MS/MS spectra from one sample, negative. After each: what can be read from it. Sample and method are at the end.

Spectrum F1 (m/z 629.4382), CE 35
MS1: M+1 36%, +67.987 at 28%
large, above 15% of base peak | 277.2161, 293.2111, 295.2265, 297.2420, 299.1979, 311.1673, 313.2370, 315.1928, 315.2526 [C18H35O4-], 317.2086, 333.2035, 629.4382 [precursor]
small, below 15% | 171.1016 [C9H15O3-], 183.1015 [C10H15O3-], 195.1380 [C12H19O2-], 223.1317, 233.1148 [C12H18NaO3-], 291.1978 [C18H27O3-], 296.2299, 311.2217, 331.1879, 335.2185
-> Ion C36H62NaO7-, likely [M+Na-2H]- of C36H64O7; structure open. This ion alone may not settle the call. Observed at 111 s.

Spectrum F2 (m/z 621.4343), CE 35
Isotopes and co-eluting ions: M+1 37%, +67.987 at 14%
large, above 15% of base peak | 277.1829, 291.1963 [C18H27O3-], 293.2109 [C18H29O3-], 295.2265 [C18H31O3-], 307.1889 [C18H27O4-], 309.2057 [C18H29O4-], 311.1672 [C13H27O8-], 311.2215 [C18H31O4-], 325.1827, 335.2190 [C20H31O4-], 621.4337 [precursor]
small, below 15% | 171.1019 [C9H15O3-], 185.1174 [C10H17O3-], 209.1176 [C12H17O3-], 267.1956 [C16H27O3-], 273.1834 [C18H25O2-], 289.1774 [C18H25O3-], 297.2421 [C18H33O3-], 313.2370 [C18H33O4-], 317.2086 [C20H29O3-], 327.2166 [C18H31O5-], 603.4240 [C36H59O7- (H2O lost)]
-> Ion C36H61O8-, likely [M-H]- of C36H62O8; structure open. Observed at 110 s.

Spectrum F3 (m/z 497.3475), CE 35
large, above 15% of base peak | 171.1018 [C9H15O3-], 279.2315 [C18H31O2-], 297.2418 [C18H33O3-], 299.2767, 451.3406 [C27H47O5- (CH2O2 lost)], 497.3462 [precursor]
small, below 15% | 78.9463, 127.1123 [C8H15O-], 153.0915 [C9H13O2-], 197.1171 [C11H17O3-], 215.0915 [C10H15O5-], 227.2010, 243.1226, 281.2475 [C18H33O2-], 295.2260 [C18H31O3-], 298.2733, 311.2209 [C18H31O4-], 391.2328, 433.3664, 451.2899, 451.3745, 479.4289
-> Ion formula probably C28H49O7-. The spectrum may be mixed. Observed at 146 s.

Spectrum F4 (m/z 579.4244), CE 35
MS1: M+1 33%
large, above 15% of base peak | 267.1953 [C16H27O3-], 293.2108 [C18H29O3-], 295.2263 [C18H31O3-], 579.4227 [precursor]
small, below 15% | 127.1123 [C8H15O-], 183.1019, 185.1180, 223.2057, 249.1842, 265.1467, 269.2108 [C16H29O3-], 277.1837, 277.2160, 283.1898 [C16H27O4-], 283.2265 [C17H31O3-], 285.2057 [C16H29O4-], 285.2422, 291.1973 [C18H27O3-], 297.2419 [C18H33O3-], 309.2056 [C18H29O4-], 311.1666 [C20H23O3-], 311.2213 [C18H31O4-]
-> Ion formula probably C34H59O7-. Observed at 111 s.

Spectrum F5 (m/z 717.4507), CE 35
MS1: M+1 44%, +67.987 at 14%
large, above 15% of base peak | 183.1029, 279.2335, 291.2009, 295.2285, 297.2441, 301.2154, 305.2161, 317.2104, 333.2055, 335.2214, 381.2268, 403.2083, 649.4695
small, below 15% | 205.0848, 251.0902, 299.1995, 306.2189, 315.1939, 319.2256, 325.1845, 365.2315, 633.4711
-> Tentative formulas, best first: C36H65N2O12- (94% of fragment height). Observed at 117 s.

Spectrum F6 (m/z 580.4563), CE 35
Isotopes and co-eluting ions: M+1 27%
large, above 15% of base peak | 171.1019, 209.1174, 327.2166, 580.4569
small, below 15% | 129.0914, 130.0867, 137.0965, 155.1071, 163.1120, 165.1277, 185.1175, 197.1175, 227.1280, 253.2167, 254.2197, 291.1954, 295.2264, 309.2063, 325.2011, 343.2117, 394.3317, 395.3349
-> Tentative formulas, best first: C34H62NO6- (92% of fragment height). If right, neutral C34H63NO6, [M-H]-. Assuming C34H62NO6-: main product ions: 394.3317 C24H44NO3-, 327.2166 C18H31O5-, 309.2063 C18H29O4-, 291.1954 C18H27O3-, 227.1280 C12H19O4-, 209.1174 C12H17O3-, 197.1175 C11H17O3-, 185.1175 C10H17O3-, 171.1019 C9H15O3-, 155.1071 C9H15O2-, 130.0867 C6H12NO2-, 129.0914 C7H13O2-. Observed at 143 s.

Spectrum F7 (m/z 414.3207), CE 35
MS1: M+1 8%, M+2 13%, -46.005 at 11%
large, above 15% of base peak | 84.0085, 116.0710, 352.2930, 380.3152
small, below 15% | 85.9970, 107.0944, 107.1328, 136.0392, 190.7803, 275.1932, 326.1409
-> The ion is C23H44NO5-. This ion alone may not settle the call. Observed at 137 s.

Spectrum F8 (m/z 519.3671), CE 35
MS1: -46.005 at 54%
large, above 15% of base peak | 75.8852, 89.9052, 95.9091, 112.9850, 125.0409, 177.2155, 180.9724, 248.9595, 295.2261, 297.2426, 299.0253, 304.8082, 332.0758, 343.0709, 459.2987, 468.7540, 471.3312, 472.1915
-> Ion formula probably C31H51O6-. This ion alone may not settle the call. Some main peaks are unassigned, so the spectrum may be mixed. Observed at 135 s.

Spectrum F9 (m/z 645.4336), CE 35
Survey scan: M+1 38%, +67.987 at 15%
large, above 15% of base peak | 293.2110, 295.2265, 299.1979, 311.1673 [C13H27O8-], 311.2214, 313.2369, 315.1927, 331.1879, 333.2035, 645.4317 [precursor]
small, below 15% | 171.1018 [C9H15O3-], 183.1019 [C10H15O3-], 207.0994 [C10H16NaO3-], 219.0992 [C11H16NaO3-], 223.1324, 233.1149 [C12H18NaO3-], 247.2057, 277.1827, 277.2161, 297.1822, 325.1830 [C14H29O8-], 331.1664
-> Ion formula probably C36H62NaO8-. This ion alone may not settle the call. Observed at 111 s.

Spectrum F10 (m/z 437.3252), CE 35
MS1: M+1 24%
large, above 15% of base peak | 279.2317 [C18H31O2-]
small, below 15% | 157.0861, 175.0967, 419.3515, 437.3266 [precursor]
-> Ion formula probably C26H45O5-. Observed at 140 s.

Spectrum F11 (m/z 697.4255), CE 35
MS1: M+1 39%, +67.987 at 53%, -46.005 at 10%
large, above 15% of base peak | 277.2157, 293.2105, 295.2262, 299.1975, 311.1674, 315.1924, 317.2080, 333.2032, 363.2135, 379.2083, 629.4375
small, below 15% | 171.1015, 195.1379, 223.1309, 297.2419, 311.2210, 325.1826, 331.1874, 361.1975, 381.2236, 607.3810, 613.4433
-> Tentative formulas, best first: C34H66O12P- (100% of fragment height). Observed at 112 s.

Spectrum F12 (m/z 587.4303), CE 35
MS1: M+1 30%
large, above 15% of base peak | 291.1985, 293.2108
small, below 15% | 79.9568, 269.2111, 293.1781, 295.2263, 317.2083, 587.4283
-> Ion formula probably C34H60NaO6-. This ion alone may not settle the call. Observed at 114 s.

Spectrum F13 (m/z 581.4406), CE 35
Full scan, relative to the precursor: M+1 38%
large, above 15% of base peak | 267.1954 [C16H27O3-], 269.2110 [C16H29O3-], 293.2110 [C18H29O3-], 295.2264 [C18H31O3-], 311.2214 [C18H31O4-], 581.4402 [precursor]
small, below 15% | 139.1123 [C9H15O-], 155.1070, 171.1019 [C9H15O3-], 183.1384, 211.1330 [C12H19O3-], 251.2006 [C16H27O2-], 277.2162, 283.2268 [C17H31O3-], 285.2056 [C16H29O4-], 285.2423 [C17H33O3-], 297.2421 [C18H33O3-], 329.2322 [C18H33O5-]
-> Ion formula probably C34H61O7-. Observed at 116 s.

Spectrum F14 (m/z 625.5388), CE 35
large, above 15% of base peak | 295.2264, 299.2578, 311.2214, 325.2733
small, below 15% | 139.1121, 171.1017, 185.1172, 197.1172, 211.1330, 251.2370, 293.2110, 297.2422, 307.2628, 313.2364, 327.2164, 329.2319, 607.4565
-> Tentative formulas, best first: C38H73O6- (96% of fragment height). If right, neutral C38H74O6, [M-H]-. Assuming C38H73O6-: main product ions: 329.2319 C18H33O5-, 327.2164 C18H31O5-, 325.2733 C20H37O3-, 311.2214 C18H31O4-, 299.2578 C18H35O3-, 297.2422 C18H33O3-, 295.2264 C18H31O3-, 293.2110 C18H29O3-, 211.1330 C12H19O3-, 171.1017 C9H15O3-. The spectrum may be mixed. Observed at 129 s.

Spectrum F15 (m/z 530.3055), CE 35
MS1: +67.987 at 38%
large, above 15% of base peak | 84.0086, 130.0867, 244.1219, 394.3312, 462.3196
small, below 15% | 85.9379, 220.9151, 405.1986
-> The ion is C24H50ClNO7P-. A better scan would help confirm this. Observed at 144 s.

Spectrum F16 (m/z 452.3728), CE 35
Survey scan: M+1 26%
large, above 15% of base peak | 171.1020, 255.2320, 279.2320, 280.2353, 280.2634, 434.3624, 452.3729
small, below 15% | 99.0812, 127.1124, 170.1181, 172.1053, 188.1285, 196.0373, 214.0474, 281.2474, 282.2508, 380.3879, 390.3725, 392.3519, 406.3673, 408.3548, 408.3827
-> Losses from the precursor: H2O to 434.3624, CO2 to 408.3827. Observed at 150 s.

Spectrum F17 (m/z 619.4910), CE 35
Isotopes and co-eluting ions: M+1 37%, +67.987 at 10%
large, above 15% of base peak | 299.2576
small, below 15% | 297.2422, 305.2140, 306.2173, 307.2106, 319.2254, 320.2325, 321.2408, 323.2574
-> Tentative formulas, best first: C38H67O6- (94% of fragment height). If right, neutral C38H68O6, [M-H]-. Assuming C38H67O6-: peaks explained: 323.2574 C20H35O3-, 321.2408 C20H33O3-, 319.2254 C20H31O3-, 299.2576 C18H35O3-, 297.2422 C18H33O3-. Observed at 121 s.

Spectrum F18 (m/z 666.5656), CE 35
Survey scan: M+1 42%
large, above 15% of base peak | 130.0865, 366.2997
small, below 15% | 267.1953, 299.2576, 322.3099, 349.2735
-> Tentative formulas, best first: C40H76NO6- (100% of fragment height). Assuming C40H76NO6-: main product ions: 366.2997 C22H40NO3-, 299.2576 C18H35O3-, 267.1953 C16H27O3-, 130.0865 C6H12NO2-. Observed at 126 s.

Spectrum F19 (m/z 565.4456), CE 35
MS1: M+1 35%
large, above 15% of base peak | 269.2112 [C16H29O3-], 271.2268 [C16H31O3-], 293.2111 [C18H29O3-], 295.2266 [C18H31O3-], 297.2423 [C18H33O3-]
small, below 15% | 112.9848, 155.1068, 171.1018 [C9H15O3-], 183.1383, 195.1382, 251.2003, 267.1953 [C16H27O3-], 277.2160 [C18H29O2-], 294.2144, 296.2304, 565.4464 [precursor]
-> Ion formula probably C34H61O6-. Observed at 115 s.

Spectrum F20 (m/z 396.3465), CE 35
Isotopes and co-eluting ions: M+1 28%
large, above 15% of base peak | 298.2738 [C18H36NO2- (C6H10O lost)], 396.3464 [precursor]
small, below 15% | 114.0921 [C6H12NO-], 142.0656, 280.2632 [C18H34NO-], 295.2263 [C18H31O3-], 296.2306, 297.2327, 350.2821, 352.2993, 352.3567 [C23H46NO- (CO2 lost)], 378.3085, 378.3342 [C24H44NO2- (H2O lost)]
-> Ion C24H46NO3-, likely [M-H]- of C24H47NO3; structure open. Class: Fatty Acyls. Observed at 130 s.
Possible structures for C24H47NO3 [M-H]- (probability): CCCCCC(=O)NCCCCCCCCCCCCCCCCCC(=O)O (in silico): 0.10 | something else: 0.90

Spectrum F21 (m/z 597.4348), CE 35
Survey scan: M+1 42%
large, above 15% of base peak | 267.1953 [C16H27O3-], 277.1828, 293.2108 [C18H29O3-], 311.2213 [C18H31O4-], 597.4348 [precursor]
small, below 15% | 113.0966 [C7H13O-], 127.1122, 155.1069, 171.1018 [C9H15O3-], 183.1015, 185.1173 [C10H17O3-], 211.1327, 269.2113 [C16H29O3-], 285.2058 [C16H29O4-], 295.2265 [C18H31O3-], 296.2303, 297.2421 [C18H33O3-], 298.2456, 311.1673 [C13H27O8-], 313.2371 [C18H33O4-], 327.2160 [C18H31O5-], 329.2319 [C18H33O5-]
-> Ion formula probably C34H61O8-. Observed at 110 s.

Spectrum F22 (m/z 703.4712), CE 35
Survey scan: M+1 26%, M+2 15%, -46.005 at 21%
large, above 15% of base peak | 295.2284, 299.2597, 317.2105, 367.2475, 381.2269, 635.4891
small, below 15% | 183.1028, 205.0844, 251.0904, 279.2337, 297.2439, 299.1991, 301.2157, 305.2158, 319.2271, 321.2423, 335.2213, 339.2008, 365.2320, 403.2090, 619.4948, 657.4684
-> Tentative formulas, best first: C41H67O9- (97% of fragment height). Observed at 120 s.

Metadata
Organism: Homo sapiens
Instrument: Obitrap ID-X Tribrid
Method: HILIC, negative ESI, metabolomics
Clinical group: deceased body donor
Material: tibial bone
Time: 872 days post-mortem
Decomposition stage: Skeletonised
Data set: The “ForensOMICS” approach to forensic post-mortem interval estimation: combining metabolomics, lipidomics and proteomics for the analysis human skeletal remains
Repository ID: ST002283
